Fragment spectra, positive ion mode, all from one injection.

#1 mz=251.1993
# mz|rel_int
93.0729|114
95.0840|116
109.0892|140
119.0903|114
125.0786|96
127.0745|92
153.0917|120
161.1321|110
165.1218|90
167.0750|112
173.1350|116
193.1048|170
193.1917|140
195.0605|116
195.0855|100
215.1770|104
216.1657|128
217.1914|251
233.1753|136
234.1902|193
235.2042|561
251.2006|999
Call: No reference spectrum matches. No formula scored well. Neutral losses: 2 H2O to 215.1770. Retention 5.2 min.

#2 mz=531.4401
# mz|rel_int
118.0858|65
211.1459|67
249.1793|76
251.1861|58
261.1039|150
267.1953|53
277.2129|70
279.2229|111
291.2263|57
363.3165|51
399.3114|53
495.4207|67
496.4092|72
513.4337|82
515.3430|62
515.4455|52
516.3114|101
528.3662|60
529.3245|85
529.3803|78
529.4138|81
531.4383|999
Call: Ion formula probably C32H60NaO4+. This ion alone may not settle the call. Retention 5.7 min.

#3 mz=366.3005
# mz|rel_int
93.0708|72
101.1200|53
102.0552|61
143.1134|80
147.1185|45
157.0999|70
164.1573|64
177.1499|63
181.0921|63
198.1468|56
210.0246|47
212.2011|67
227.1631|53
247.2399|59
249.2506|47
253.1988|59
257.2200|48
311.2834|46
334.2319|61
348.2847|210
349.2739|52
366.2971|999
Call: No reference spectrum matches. No formula scored well. Neutral losses: NH3 to 349.2739. Low-mass fragments fit 102.0552 C4H8NO2+, 93.0708 C7H9+. Retention 7.8 min.

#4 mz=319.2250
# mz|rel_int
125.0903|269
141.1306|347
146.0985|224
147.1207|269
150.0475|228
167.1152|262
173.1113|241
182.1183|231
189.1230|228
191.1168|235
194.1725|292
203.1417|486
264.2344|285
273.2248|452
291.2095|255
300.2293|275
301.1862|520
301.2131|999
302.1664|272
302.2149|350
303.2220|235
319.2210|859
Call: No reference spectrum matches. Tentative formulas, best first: C15H31N2O5+ (score 0.09, explains 34%). Neutral losses: H2O to 301.2131. Retention 5.1 min.

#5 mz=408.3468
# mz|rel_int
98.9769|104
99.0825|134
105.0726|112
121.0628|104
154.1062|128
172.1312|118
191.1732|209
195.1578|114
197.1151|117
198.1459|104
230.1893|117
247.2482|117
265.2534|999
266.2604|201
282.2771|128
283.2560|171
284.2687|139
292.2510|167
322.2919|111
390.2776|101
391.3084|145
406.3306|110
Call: Ion formula probably C25H46NO3+. Retention 7.6 min.

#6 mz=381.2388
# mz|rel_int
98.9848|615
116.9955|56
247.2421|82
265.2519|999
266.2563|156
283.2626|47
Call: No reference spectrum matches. Tentative formulas, best first: C23H34NaO3+ (score 0.08, explains 66%). Retention 5.3 min.

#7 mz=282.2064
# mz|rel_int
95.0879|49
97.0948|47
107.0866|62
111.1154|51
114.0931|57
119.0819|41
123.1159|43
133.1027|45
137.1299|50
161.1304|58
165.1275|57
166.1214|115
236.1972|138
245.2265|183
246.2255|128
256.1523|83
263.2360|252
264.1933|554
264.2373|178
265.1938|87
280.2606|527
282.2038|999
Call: C16H28NO3+; most likely C16H27NO3 as [M+H]+. No structure assigned. Retention 5.5 min.

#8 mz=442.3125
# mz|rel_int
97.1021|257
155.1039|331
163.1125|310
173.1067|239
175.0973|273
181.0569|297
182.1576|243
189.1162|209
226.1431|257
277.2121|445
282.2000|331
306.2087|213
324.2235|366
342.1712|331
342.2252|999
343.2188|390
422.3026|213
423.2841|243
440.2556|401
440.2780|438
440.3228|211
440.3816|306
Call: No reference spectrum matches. No formula scored well. Low-mass fragments fit 97.1021 C7H13+. Retention 5.9 min.

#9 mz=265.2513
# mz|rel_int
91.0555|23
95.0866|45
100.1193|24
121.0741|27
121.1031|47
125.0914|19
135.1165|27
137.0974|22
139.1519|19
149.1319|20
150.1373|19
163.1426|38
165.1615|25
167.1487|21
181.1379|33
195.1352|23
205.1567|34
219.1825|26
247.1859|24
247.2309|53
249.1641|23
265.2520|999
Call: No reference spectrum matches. No formula scored well. Low-mass fragments fit 95.0866 C7H11+. Retention 5.3 min.

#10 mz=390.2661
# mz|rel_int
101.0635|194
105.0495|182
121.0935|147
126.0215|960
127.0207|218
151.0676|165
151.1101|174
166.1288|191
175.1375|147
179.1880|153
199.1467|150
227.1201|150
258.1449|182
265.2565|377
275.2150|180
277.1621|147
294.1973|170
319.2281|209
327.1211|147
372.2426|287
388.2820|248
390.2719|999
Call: A weak lead: FA 18:1 amide of taurine, C20H39NO4S, [M+H]+. Retention 6.2 min.

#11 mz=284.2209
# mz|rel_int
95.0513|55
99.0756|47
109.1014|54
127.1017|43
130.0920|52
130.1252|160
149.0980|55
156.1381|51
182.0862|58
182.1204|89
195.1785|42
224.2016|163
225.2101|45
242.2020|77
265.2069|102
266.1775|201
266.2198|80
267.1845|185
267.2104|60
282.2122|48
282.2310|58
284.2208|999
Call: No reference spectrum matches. No formula scored well. Neutral losses: C2H4O2 to 224.2016. Retention 4.2 min.

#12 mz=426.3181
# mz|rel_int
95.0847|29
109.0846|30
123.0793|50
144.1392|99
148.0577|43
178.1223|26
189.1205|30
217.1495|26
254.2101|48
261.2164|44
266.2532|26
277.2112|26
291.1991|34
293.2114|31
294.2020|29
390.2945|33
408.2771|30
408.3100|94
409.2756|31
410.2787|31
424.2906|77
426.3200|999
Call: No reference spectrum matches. No formula scored well. Neutral losses: H2O to 408.3100. Retention 5.9 min.

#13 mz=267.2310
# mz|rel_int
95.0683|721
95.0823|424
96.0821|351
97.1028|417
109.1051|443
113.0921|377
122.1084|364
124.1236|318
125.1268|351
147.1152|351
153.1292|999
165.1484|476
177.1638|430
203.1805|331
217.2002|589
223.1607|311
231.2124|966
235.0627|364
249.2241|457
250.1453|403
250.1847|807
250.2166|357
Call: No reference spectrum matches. No formula scored well. Neutral losses: 2 H2O to 231.2124. Low-mass fragments fit 153.1292 C10H17O+, 97.1028 C7H13+. Retention 6.5 min.

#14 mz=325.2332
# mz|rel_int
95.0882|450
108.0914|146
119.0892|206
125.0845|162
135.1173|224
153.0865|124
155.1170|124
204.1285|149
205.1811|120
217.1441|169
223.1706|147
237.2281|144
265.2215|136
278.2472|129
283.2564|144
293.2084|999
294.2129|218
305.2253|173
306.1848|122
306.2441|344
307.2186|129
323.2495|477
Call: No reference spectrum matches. No formula scored well. Neutral losses: CH4O to 293.2084. Low-mass fragments fit 135.1173 C10H15+. Retention 6.5 min.

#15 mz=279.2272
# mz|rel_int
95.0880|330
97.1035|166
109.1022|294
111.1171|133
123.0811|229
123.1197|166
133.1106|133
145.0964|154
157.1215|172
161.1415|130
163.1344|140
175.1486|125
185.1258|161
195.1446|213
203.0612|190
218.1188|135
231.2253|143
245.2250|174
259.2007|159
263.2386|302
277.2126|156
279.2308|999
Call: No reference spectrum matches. No formula scored well. Neutral losses: CH4S to 231.2253. Low-mass fragments fit 111.1171 C8H15+. Retention 7.5 min.

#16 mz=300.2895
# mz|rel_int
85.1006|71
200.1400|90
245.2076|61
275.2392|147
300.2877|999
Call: The ion is C18H38NO2+. Retention 8.4 min.

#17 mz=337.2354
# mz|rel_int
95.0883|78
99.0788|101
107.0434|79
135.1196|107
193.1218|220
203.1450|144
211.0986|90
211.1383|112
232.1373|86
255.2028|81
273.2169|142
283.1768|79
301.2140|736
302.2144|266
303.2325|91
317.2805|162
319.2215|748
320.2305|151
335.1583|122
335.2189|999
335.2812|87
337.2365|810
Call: C20H33O4+; most likely C20H32O4 as [M+H]+. No structure assigned. Retention 5.0 min.

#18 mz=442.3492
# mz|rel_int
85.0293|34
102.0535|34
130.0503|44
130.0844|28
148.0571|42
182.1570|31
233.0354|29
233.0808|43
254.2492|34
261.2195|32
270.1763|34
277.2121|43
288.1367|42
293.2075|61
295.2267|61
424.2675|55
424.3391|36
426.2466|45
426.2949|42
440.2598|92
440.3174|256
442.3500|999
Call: Ion formula probably C25H48NO5+. The call may need more than this one scan. Retention 5.0 min.

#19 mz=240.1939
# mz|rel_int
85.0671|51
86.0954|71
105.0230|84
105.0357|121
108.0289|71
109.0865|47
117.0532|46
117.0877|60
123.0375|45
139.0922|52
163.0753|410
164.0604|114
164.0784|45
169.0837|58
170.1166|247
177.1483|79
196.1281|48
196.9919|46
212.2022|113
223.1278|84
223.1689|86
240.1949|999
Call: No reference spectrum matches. No formula scored well. Neutral losses: NH3 to 223.1689. Low-mass fragments fit 86.0954 C5H12N+. Commonly read as 86.0954 (leucine or isoleucine immonium), though other structures fit. Retention 5.2 min.

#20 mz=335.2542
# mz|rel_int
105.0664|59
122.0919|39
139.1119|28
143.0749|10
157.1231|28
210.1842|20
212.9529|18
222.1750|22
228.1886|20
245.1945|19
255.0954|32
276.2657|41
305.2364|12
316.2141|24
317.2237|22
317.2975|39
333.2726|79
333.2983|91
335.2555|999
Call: Ion formula probably C19H36NaO3+. This ion alone may not settle the call. Retention 7.6 min.

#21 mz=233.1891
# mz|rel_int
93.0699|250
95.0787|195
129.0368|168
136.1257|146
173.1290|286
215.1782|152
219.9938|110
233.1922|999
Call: Ion formula probably C16H25O+. This ion alone may not settle the call. Retention 5.9 min.

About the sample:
Sample origin: Homo sapiens
Instrument: maXis
This injection: method: reverse phase C18, positive ESI, maXis II; treatment: decomposition of donor body outdoors; clinical group: deceased; extract: 80% methanol; material: skin swab
Project: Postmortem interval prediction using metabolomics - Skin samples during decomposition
